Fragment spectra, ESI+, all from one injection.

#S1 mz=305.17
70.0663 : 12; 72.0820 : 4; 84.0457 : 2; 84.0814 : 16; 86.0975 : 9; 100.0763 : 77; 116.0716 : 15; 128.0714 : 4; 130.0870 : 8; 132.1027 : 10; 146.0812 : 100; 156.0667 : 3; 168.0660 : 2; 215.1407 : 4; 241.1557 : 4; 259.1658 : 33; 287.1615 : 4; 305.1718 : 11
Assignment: Fragments with one fitting formula: 146.0812 C6H12NO3+, 116.0716 C5H10NO2+, 86.0975 C5H12N+, 84.0814 C5H10N+, 70.0663 C4H8N+. RT = 6.9 min

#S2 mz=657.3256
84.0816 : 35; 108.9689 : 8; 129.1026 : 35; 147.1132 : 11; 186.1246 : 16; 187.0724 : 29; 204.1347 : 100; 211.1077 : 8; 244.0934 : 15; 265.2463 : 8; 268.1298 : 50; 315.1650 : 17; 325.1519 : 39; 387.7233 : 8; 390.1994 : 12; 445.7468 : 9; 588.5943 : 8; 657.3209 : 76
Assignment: Fragments with one fitting formula: 84.0816 C5H10N+. RT = 6.9 min

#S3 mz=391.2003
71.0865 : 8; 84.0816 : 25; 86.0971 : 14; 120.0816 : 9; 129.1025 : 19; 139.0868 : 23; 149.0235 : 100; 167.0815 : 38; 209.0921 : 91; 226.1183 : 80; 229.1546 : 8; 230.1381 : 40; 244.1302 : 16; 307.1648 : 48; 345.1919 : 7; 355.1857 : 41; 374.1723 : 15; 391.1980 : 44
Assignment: Fragments with one fitting formula: 120.0816 C8H10N+, 86.0971 C5H12N+, 84.0816 C5H10N+, 71.0865 C5H11+. RT = 6.9 min

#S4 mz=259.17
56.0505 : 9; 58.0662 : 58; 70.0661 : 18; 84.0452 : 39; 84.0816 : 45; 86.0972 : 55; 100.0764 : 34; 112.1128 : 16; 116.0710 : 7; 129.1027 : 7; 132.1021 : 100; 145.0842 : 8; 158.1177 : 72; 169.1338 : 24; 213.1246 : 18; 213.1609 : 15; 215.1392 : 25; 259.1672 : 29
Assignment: Fragments with one fitting formula: 112.1128 C7H14N+, 86.0972 C5H12N+, 84.0816 C5H10N+, 70.0661 C4H8N+, 58.0662 C3H8N+, 56.0505 C3H6N+. RT = 6.9 min

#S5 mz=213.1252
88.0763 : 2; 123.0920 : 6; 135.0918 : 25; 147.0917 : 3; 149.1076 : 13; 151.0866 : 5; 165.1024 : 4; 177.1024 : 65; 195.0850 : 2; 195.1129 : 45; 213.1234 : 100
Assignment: Unknown. RT = 7.0 min

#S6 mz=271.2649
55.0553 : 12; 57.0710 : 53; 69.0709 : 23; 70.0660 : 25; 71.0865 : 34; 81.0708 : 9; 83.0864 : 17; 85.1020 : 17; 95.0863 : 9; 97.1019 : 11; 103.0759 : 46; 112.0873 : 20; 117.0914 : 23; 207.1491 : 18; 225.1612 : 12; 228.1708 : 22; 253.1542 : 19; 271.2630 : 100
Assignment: Fragments with one fitting formula: 97.1019 C7H13+, 85.1020 C6H13+, 83.0864 C6H11+, 71.0865 C5H11+, 70.0660 C4H8N+, 69.0709 C5H9+, 57.0710 C4H9+, 55.0553 C4H7+. RT = 7.0 min

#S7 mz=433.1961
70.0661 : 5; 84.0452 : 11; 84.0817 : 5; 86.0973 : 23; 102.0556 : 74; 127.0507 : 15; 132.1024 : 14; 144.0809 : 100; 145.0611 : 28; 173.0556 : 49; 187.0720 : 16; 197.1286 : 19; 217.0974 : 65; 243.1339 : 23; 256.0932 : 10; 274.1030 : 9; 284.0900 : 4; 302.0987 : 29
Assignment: Fragments with one fitting formula: 102.0556 C4H8NO2+, 86.0973 C5H12N+, 84.0817 C5H10N+, 84.0452 C4H6NO+, 70.0661 C4H8N+. RT = 7.0 min

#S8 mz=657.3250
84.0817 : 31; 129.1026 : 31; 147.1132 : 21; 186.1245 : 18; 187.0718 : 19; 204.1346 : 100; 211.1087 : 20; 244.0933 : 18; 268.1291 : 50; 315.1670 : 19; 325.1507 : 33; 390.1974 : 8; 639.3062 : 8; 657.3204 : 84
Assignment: Fragments with one fitting formula: 84.0817 C5H10N+. RT = 7.0 min

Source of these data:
Source: Streptomyces coelicolor
Mass spectrometer: Diones UltiMate 3000
Preparation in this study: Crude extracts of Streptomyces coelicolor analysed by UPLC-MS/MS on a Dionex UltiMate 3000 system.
Data set: Streptomyces data August 2019
